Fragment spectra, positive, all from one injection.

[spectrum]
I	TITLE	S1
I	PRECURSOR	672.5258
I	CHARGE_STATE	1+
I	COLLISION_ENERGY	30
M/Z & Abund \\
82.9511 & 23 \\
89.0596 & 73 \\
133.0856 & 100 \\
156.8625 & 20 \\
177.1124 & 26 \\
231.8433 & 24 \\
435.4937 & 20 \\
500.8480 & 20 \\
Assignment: Peaks explained: 177.1124 C8H17O4+, 133.0856 C6H13O3+, 89.0596 C4H9O2+. Likely formula C34H70O11 ([M+NH4]+, ion C34H74NO11+). Likely class: Organooxygen compounds. (p = 0.80). It comes off at 1576 s.
Possible structures for C34H70O11 [M+NH4]+ (probability): CCCCCCCCCCCCCCOCCOCCOCCOCCOCCOCCOCCOCCOCCOCCO (0.35); something else (0.65)

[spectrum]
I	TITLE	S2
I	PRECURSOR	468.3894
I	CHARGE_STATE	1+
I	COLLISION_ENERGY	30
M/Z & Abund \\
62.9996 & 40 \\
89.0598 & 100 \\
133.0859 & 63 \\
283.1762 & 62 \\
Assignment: Likely formula C24H50O7 ([M+NH4]+, ion C24H54NO7+). Likely class: Organooxygen compounds. (p = 0.71). It comes off at 1580 s.
Possible structures for C24H50O7 [M+NH4]+ (probability): Hexaethylene glycol monododecyl ether, CCCCCCCCCCCCOCCOCCOCCOCCOCCOCCO (0.26); something else (0.74)

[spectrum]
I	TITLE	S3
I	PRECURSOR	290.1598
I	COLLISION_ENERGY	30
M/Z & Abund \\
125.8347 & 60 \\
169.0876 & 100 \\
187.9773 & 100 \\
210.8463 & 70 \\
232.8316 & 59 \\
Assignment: Ion formula probably C13H24NO6+. A better scan would help confirm this. Some main peaks are unassigned, so the spectrum may be mixed. The spectrum may be mixed. It comes off at 1578 s.

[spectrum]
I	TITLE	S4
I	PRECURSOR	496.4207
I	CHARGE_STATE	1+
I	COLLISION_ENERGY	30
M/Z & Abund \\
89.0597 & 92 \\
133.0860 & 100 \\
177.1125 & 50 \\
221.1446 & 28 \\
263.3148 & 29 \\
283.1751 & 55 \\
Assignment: Likely formula C26H54O7 ([M+NH4]+, ion C26H58NO7+). (p = 0.89). It comes off at 1578 s.
Possible structures for C26H54O7 [M+NH4]+ (probability): 3,6,9,12,15,18-Hexaoxadotriacontan-1-ol, CCCCCCCCCCCCCCOCCOCCOCCOCCOCCOCCO (0.30); CCCCCCCCCCCCC(C)OCCOCCOCCOCCOCCOCCO (in silico) (0.07); something else (0.63)

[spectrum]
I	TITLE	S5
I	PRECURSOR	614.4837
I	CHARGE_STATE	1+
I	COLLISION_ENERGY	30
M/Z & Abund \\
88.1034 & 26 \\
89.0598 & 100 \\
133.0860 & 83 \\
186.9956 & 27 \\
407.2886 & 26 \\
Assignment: Likely formula C31H64O10 ([M+NH4]+, ion C31H68NO10+). (p = 0.72). It comes off at 1581 s.
Possible structures for C31H64O10 [M+NH4]+ (probability): CCCCCCCCCCCCCOCCOCCOCCOCCOCCOCCOCCOCCOCCO (0.26); something else (0.74)

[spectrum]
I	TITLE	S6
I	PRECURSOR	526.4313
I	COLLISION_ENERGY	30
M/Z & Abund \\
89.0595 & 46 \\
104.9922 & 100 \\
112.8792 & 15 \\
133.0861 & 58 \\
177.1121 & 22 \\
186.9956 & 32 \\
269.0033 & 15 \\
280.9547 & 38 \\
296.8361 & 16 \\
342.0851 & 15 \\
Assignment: Ion formula probably C27H60NO8+. Some main peaks are unassigned, so the spectrum may be mixed. It comes off at 1581 s.

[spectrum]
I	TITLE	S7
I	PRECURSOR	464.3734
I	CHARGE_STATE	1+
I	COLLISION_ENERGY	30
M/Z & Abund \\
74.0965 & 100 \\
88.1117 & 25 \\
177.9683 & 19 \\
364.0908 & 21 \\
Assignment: Assigned ions: 88.1117 C5H14N+, 74.0965 C4H12N+. Ion formula probably C28H50NO4+. (p = 0.72). It comes off at 1580 s.

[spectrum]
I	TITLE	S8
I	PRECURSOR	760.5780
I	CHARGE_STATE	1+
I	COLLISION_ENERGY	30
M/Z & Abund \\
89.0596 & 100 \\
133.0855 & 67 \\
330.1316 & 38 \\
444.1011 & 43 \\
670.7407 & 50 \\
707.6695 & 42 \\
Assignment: Fragment formulas: 133.0855 C6H13O3+, 89.0596 C4H9O2+. Ion formula probably C38H82NO13+. It comes off at 1576 s.

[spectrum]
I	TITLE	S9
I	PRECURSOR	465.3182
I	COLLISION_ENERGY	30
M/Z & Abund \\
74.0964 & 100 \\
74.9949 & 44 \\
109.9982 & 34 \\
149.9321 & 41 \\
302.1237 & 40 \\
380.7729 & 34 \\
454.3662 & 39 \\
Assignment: Ion formula C25H46NaO6+; adduct and structure open. Another ion of the same compound would help confirm this. Some main peaks are unassigned, so the spectrum may be mixed. The spectrum may be mixed. It comes off at 1577 s.

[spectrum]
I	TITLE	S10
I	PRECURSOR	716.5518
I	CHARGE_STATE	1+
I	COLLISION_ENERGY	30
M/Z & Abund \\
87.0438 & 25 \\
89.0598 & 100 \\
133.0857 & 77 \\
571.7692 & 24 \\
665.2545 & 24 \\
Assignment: Main product ions: 133.0857 C6H13O3+, 89.0598 C4H9O2+, 87.0438 C4H7O2+. Likely formula C36H74O12 ([M+NH4]+, ion C36H78NO12+). (p = 0.72). It comes off at 1578 s.

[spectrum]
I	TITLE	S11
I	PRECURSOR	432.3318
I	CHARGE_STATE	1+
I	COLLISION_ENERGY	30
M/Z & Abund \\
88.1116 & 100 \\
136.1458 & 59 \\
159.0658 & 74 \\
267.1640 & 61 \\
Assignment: Ion formula probably C23H46NO6+. A better scan would help confirm this. (p = 0.81) The spectrum may be mixed. It comes off at 1577 s.

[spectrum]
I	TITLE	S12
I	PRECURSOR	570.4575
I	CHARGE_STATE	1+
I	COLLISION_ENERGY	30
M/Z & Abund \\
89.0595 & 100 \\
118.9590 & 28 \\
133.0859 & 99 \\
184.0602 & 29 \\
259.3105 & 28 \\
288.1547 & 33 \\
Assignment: Ion formula C29H64NO9+; adduct and structure open. Likely class: Organooxygen compounds. A better scan would help confirm this. (p = 0.95). It comes off at 1581 s.

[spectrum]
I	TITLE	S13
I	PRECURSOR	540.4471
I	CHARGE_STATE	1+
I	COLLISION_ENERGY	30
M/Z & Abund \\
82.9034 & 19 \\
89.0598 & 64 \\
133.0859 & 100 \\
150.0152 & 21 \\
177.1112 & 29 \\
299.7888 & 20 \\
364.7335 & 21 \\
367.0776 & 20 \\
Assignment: Tentatively CCCCCCCCCCCCCCOCCOCCOCCOCCOCCOCCOCCO or a related isomer (C28H58O8, [M+NH4]+). Likely class: Organooxygen compounds. (p = 0.51). It comes off at 1579 s.
Possible structures for C28H58O8 [M+NH4]+ (probability): CCCCCCCCCCCCCCOCCOCCOCCOCCOCCOCCOCCO (0.33); something else (0.67)

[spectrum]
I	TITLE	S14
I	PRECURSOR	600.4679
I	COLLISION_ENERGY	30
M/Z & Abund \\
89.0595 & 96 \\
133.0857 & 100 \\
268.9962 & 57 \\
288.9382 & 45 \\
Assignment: Main product ions: 133.0857 C6H13O3+, 89.0595 C4H9O2+. Tentatively Polidocanol, CCCCCCCCCCCCOCCOCCOCCOCCOCCOCCOCCOCCOCCO or a related isomer (C30H62O10, [M+NH4]+). (p = 0.67). It comes off at 1582 s.
Possible structures for C30H62O10 [M+NH4]+ (probability): Polidocanol, CCCCCCCCCCCCOCCOCCOCCOCCOCCOCCOCCOCCOCCO (0.32); CCCCCCOCCOCCOCCOCCOCCOCCOCCOCCOCCOCCCCCC (0.07); CCCCCCCOCCOCCOCCOCCOCCOCCOCCOCCOCCOCCCCC (0.05); something else (0.56)

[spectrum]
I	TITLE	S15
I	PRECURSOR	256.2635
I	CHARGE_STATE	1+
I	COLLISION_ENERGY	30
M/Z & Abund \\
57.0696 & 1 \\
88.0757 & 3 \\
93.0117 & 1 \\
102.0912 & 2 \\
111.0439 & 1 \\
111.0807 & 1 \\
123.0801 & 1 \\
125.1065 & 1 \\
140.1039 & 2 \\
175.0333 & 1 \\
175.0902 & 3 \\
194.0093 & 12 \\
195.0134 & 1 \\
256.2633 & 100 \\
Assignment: Main product ions: 111.0807 C7H11O+, 102.0912 C5H12NO+, 88.0757 C4H10NO+, 57.0696 C4H9+. Ion formula probably C16H34NO+. It comes off at 1576 s.

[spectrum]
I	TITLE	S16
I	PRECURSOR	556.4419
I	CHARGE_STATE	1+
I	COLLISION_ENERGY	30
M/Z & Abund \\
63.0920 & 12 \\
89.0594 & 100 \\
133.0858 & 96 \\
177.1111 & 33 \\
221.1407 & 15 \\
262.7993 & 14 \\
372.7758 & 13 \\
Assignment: Fragments: 177.1111 C8H17O4+, 133.0858 C6H13O3+, 89.0594 C4H9O2+. Tentatively Octaethylene glycol monododecyl ether, CCCCCCCCCCCCOCCOCCOCCOCCOCCOCCOCCOCCO or a related isomer (C28H58O9, [M+NH4]+). Likely class: Organooxygen compounds. (p = 0.52). It comes off at 1577 s.
Possible structures for C28H58O9 [M+NH4]+ (probability): Octaethylene glycol monododecyl ether, CCCCCCCCCCCCOCCOCCOCCOCCOCCOCCOCCOCCO (0.44); something else (0.56)

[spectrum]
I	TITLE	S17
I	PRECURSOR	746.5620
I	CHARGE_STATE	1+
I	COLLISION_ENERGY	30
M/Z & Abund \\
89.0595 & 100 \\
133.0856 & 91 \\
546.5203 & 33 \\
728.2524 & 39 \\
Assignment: Peaks explained: 133.0856 C6H13O3+, 89.0595 C4H9O2+. Likely formula C37H76O13 ([M+NH4]+, ion C37H80NO13+). (p = 0.72). It comes off at 1579 s.
Possible structures for C37H76O13 [M+NH4]+ (probability): CCCCCCCCCCCCCOCCOCCOCCOCCOCCOCCOCCOCCOCCOCCOCCOCCO (0.18); something else (0.82)

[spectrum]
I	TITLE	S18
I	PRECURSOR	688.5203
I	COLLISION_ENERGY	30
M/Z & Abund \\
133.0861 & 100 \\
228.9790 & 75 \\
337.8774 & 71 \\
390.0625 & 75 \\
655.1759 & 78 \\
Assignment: Ion formula C34H74NO12+; adduct and structure open. A better scan would help confirm this. Some main peaks are unassigned, so the spectrum may be mixed. It comes off at 1582 s.

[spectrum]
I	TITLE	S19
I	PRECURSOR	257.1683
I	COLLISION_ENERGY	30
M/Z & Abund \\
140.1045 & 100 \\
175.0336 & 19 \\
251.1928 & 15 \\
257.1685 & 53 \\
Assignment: Ion formula probably C13H25N2OS+. A better scan would help confirm this. Some main peaks are unassigned, so the spectrum may be mixed. The spectrum may be mixed. It comes off at 1580 s.

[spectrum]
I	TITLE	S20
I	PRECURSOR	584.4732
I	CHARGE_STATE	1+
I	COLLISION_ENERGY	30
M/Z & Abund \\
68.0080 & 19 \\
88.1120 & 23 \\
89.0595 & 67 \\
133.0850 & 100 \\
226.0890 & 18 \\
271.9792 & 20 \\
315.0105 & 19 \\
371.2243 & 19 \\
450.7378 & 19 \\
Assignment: Ion formula probably C30H66NO9+. A better scan would help confirm this. (p = 0.81). It comes off at 1579 s.

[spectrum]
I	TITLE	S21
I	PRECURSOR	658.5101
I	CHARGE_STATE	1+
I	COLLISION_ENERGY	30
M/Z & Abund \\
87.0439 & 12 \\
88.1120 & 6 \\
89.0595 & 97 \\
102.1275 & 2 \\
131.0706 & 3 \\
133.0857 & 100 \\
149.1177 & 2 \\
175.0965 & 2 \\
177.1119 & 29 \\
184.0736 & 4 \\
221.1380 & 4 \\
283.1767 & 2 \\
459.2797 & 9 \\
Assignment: Peaks explained: 177.1119 C8H17O4+, 133.0857 C6H13O3+, 89.0595 C4H9O2+. Likely formula C33H68O11 ([M+NH4]+, ion C33H72NO11+). Likely class: Organooxygen compounds. (p = 0.77). It comes off at 1579 s.
Possible structures for C33H68O11 [M+NH4]+ (probability): C13-Alcohol-10-ethoxylate, CCCCCCCCCCCCCOCCOCCOCCOCCOCCOCCOCCOCCOCCOCCO (0.23); CCCCCCCCCCCC(C)OCCOCCOCCOCCOCCOCCOCCOCCOCCOCCO (0.20); CC(C)CCCCCCCCCCOCCOCCOCCOCCOCCOCCOCCOCCOCCOCCO (0.05); something else (0.52)

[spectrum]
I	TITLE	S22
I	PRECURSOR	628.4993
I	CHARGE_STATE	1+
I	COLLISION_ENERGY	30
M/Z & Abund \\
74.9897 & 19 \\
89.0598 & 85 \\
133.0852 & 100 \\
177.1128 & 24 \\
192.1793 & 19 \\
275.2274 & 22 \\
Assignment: Main product ions: 133.0852 C6H13O3+, 89.0598 C4H9O2+. Tentatively CCCCCCCCCCCCCCOCCOCCOCCOCCOCCOCCOCCOCCOCCO or a related isomer (C32H66O10, [M+NH4]+). Likely class: Organooxygen compounds. (p = 0.63). It comes off at 1577 s.
Possible structures for C32H66O10 [M+NH4]+ (probability): CCCCCCCCCCCCCCOCCOCCOCCOCCOCCOCCOCCOCCOCCO (0.63); something else (0.37)

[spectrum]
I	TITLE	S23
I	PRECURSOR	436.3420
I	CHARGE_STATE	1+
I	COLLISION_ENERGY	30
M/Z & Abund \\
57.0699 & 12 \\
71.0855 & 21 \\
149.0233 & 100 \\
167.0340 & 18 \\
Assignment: Main product ions: 149.0233 C8H5O3+, 71.0855 C5H11+. Likely formula C26H42O4 ([M+NH4]+, ion C26H46NO4+). Likely class: Benzene and substituted derivatives. (p = 0.93). It comes off at 1577 s.
Possible structures for C26H42O4 [M+NH4]+ (probability): Dinonyl phthalate, CCCCCCCCCOC(=O)c1ccccc1C(=O)OCCCCCCCCC (0.11); Octyl decyl phthalate, CCCCCCCCCCOC(=O)c1ccccc1C(=O)OCCCCCCCC (0.05); 1-O-heptyl 2-O-undecyl benzene-1,2-dicarboxylate, CCCCCCCCCCCOC(=O)c1ccccc1C(=O)OCCCCCCC (0.04); bis(2-ethylheptyl) benzene-1,2-dicarboxylate, CCCCCC(CC)COC(=O)c1ccccc1C(=O)OCC(CC)CCCCC (0.03); something else (0.77)

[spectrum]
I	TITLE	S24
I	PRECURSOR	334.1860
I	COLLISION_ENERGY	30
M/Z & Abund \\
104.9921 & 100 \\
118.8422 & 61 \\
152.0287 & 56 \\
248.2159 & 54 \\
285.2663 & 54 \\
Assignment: Ion formula C15H28NO7+; adduct and structure open. A better scan would help confirm this. Some main peaks are unassigned, so the spectrum may be mixed. The spectrum may be mixed. It comes off at 1577 s.

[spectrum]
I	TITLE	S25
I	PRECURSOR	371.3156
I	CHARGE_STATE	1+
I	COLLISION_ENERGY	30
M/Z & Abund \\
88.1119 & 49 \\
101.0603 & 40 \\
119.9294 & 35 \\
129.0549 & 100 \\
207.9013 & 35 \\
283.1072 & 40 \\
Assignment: Ion formula C22H43O4+; adduct and structure open. A better scan would help confirm this. Some main peaks are unassigned, so the spectrum may be mixed. It comes off at 1577 s.

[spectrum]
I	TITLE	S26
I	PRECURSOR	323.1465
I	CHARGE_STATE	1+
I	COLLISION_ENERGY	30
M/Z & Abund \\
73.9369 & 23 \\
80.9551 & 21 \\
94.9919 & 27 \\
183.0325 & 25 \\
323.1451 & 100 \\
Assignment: Ion formula probably C15H24NaO6+. Another ion of the same compound would help confirm this. It comes off at 1582 s.

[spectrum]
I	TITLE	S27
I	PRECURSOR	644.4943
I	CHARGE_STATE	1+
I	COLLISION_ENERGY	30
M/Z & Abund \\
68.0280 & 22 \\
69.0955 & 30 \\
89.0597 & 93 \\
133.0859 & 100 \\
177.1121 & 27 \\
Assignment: Main product ions: 177.1121 C8H17O4+, 133.0859 C6H13O3+, 89.0597 C4H9O2+. Tentatively CCCCCCCCCCCCOCCOCCOCCOCCOCCOCCOCCOCCOCCOCCO or a related isomer (C32H66O11, [M+NH4]+). Likely class: Organooxygen compounds. (p = 0.52). It comes off at 1580 s.
Possible structures for C32H66O11 [M+NH4]+ (probability): CCCCCCCCCCCCOCCOCCOCCOCCOCCOCCOCCOCCOCCOCCO (0.52); CCCCCCOCCOCCOCCOCCOCCOCCOCCOCCOCCOCCOCCCCCC (0.09); something else (0.39)

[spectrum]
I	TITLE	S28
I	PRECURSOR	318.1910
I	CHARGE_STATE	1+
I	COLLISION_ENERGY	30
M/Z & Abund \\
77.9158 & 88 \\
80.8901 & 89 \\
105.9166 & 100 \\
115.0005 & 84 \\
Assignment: Ion formula probably C15H28NO6+. A better scan would help confirm this. Some main peaks are unassigned, so the spectrum may be mixed. It comes off at 1578 s.

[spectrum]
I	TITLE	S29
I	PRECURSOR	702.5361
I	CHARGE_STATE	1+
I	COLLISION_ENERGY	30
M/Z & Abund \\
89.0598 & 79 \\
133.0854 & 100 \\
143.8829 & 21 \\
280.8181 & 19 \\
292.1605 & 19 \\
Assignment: Peaks explained: 133.0854 C6H13O3+, 89.0598 C4H9O2+. Likely formula C35H72O12 ([M+NH4]+, ion C35H76NO12+). (p = 0.72). It comes off at 1579 s.

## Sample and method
Species: Caenorhabditis elegans
Acquired on: Thermo Orbitrap ID-X Tribrid
Material: whole worms (day 1 adults)
Medium: NGM plates with OP50, 51 mM NaCl
Time: day 1 adult
Genotype: osm-8(dr170) mutant
Method: positive mode lipidomics, C18
Run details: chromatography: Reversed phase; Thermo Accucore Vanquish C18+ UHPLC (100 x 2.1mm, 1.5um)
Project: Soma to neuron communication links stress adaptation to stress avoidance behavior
